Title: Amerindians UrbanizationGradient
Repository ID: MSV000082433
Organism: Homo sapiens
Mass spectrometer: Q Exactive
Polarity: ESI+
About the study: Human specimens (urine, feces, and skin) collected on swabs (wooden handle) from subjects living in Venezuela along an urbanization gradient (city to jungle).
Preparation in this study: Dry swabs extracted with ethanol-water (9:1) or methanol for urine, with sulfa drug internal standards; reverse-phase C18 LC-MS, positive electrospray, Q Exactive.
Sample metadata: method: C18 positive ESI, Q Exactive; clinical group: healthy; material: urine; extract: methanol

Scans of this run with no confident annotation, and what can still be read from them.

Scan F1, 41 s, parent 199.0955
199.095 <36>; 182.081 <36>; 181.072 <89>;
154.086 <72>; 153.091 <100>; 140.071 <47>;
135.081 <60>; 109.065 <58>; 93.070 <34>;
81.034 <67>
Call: Tentative composition C10H15O4+. This scan alone may not settle the call.
Peak formulas, by exact mass: 199.095: precursor | 153.091: C9H13O2+ loss of CH2O2 | 135.081: C9H11O+ loss of CH2O2 + H2O | 109.065: C7H9O+ loss of C3H6O3 | 93.070: C7H9+ | 81.034: C5H5O+
Possible structures for C10H14O4 [M+H]+ (probability): 0.11 Stagonolide d, CC1OC(=O)CCC(O)C=CC2OC12 | 0.07 CC1OC(=O)C2=C(O)CCCC2C1O | 0.82 none of these

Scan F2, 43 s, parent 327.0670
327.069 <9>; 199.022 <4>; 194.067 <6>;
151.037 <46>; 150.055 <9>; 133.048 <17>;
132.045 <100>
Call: Tentative composition C12H16NaO9+. This scan alone may not settle the call. Some main peaks are unassigned, so the spectrum may be mixed.

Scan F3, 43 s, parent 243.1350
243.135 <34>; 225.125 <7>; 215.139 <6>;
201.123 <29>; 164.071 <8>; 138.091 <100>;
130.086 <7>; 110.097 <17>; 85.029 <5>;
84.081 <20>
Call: Ion C11H19N2O4+, likely [M+H]+ of C11H18N2O4; structure open. This scan alone may not settle the call.
Peak formulas, by exact mass: 243.135: precursor | 215.139: C10H19N2O3+ loss of CO | 201.123: C9H17N2O3+ loss of C2H2O | 164.071: C9H10NO2+ loss of C2H9NO2 | 138.091: C8H12NO+ | 130.086: C6H12NO2+ | 110.097: C7H12N+ | 85.029: C4H5O2+ | 84.081: C5H10N+

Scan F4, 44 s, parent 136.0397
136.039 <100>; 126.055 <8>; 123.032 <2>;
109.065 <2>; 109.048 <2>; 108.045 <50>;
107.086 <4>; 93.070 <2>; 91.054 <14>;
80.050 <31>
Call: [M+H-H2O]+ of C7H7NO3; best candidate, uncertain: 5-Aminosalicylic acid, Nc1ccc(O)c(C(=O)O)c1. Likely class: Benzene and substituted derivatives.
Peak formulas, by exact mass: 136.039: precursor | 108.045: C6H6NO+ loss of CO | 80.050: C5H6N+ loss of C2O2
Possible structures for C7H7NO3 [M+H-H2O]+ (probability): 0.65 5-Aminosalicylic acid, Nc1ccc(O)c(C(=O)O)c1 | 0.06 3-Hydroxyanthranilic acid, Nc1c(O)cccc1C(=O)O | 0.04 3-aminosalicylic acid, Nc1cccc(C(=O)O)c1O | 0.25 none of these

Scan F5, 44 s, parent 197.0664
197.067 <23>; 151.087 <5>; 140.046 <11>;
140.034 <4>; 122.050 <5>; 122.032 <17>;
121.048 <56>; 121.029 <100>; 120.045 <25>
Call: Ion C7H9N4O3+, likely [M+H]+ of C7H8N4O3; structure open.

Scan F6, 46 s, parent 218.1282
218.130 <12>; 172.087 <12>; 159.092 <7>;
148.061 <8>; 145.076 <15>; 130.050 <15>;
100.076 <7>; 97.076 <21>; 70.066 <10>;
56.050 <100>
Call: [M+H]+ of C12H15N3O, probably Noramidopyrine, CNc1c(C)n(C)n(-c2ccccc2)c1=O.
Peak formulas, by exact mass: 218.130: precursor | 172.087: C10H10N3+ loss of C2H6O | 159.092: C10H11N2+ loss of C2H5NO | 145.076: C9H9N2+ loss of C3H7NO | 100.076: C5H10NO+ | 97.076: C5H9N2+ | 70.066: C4H8N+ | 56.050: C3H6N+
Possible structures for C12H15N3O [M+H]+ (probability): 0.75 Noramidopyrine, CNc1c(C)n(C)n(-c2ccccc2)c1=O | 0.25 none of these

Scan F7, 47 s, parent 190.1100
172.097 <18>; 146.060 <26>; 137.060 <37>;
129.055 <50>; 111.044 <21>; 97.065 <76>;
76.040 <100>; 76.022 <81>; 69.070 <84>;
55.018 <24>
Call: By mass alone: 69.070 C5H9+. No formula scored well. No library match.

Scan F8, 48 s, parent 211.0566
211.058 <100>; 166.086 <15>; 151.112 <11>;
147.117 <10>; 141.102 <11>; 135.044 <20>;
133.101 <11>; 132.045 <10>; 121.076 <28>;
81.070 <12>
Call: By mass alone: 81.070 C6H9+. No formula scored well. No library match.

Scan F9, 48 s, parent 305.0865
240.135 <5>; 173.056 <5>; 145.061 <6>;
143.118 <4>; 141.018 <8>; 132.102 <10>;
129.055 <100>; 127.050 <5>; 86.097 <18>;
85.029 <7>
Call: Losses from the precursor: C6H8O6 to 129.055. By mass alone: 145.061 C5H9N2O3+, 129.055 C6H9O3+, 86.097 C5H12N+, 85.029 C4H5O2+. No formula scored well. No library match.

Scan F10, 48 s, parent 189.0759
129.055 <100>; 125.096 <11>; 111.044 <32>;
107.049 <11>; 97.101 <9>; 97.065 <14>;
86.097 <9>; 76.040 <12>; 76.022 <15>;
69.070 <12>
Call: Ion C8H13O5+, likely [M+H]+ of C8H12O5; structure open.
Peak formulas, by exact mass: 129.055: C6H9O3+ loss of C2H4O2 | 111.044: C6H7O2+ loss of C2H6O3 | 107.049: C7H7O+ loss of CH6O4 | 97.065: C6H9O+ loss of C2H4O4 | 69.070: C5H9+

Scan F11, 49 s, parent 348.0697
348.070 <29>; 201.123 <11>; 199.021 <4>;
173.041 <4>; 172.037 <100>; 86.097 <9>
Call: Ion C14H15NNaO8+, likely [M+Na]+ of C14H15NO8; structure open. Likely class: Organooxygen compounds.
Peak formulas, by exact mass: 348.070: precursor | 199.021: C6H8NaO6+ | 172.037: C8H7NNaO2+
Possible structures for C14H15NO8 [M+Na]+ (probability): 0.08 Dihyroxy-1H-indole glucuronide I, O=C(O)C1OC(Oc2cc3[nH]ccc3cc2O)C(O)C(O)C1O | 0.05 O=C1Nc2ccccc2C1OC1OC(C(=O)O)C(O)C(O)C1O (in silico) | 0.87 none of these

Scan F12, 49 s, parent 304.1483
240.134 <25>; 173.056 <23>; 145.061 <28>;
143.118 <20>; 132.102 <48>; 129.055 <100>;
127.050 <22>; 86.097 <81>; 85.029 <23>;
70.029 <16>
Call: By mass alone: 143.118 C7H15N2O+, 132.102 C6H14NO2+, 86.097 C5H12N+, 85.029 C4H5O2+, 70.029 C3H4NO+. No formula scored well. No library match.

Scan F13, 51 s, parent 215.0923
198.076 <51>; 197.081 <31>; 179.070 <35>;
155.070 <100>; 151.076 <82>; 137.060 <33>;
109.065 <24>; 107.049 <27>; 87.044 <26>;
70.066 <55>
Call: Losses from the precursor: H2O to 197.081, 2 H2O to 179.070, C2H4O2 to 155.070, CH2O2 + H2O to 151.076. By mass alone: 155.070 C8H11O3+, 109.065 C7H9O+, 107.049 C7H7O+, 87.044 C4H7O2+, 70.066 C4H8N+. No formula scored well. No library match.

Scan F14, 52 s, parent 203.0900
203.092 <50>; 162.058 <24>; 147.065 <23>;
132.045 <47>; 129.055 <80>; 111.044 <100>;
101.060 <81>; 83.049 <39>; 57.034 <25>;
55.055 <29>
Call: By mass alone: 129.055 C6H9O3+, 111.044 C6H7O2+, 101.060 C5H9O2+, 83.049 C5H7O+, 57.034 C3H5O+, 55.055 C4H7+. No formula scored well. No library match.

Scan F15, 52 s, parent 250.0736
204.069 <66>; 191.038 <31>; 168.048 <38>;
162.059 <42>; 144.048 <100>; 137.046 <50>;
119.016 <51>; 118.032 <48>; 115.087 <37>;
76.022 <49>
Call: Ion C9H16NO5S+, likely [M+H]+ of C9H15NO5S; structure open. Likely class: Carboxylic acids and derivatives.
Peak formulas, by exact mass: 204.069: C8H14NO3S+ loss of CH2O2 | 191.038: C7H11O4S+ loss of C2H5NO | 168.048: C8H10NOS+ loss of CH6O4 | 162.059: C6H12NO2S+ loss of C3H4O3 | 144.048: C6H10NOS+ | 119.016: C4H7O2S+ | 118.032: C4H8NOS+ | 76.022: C2H6NS+
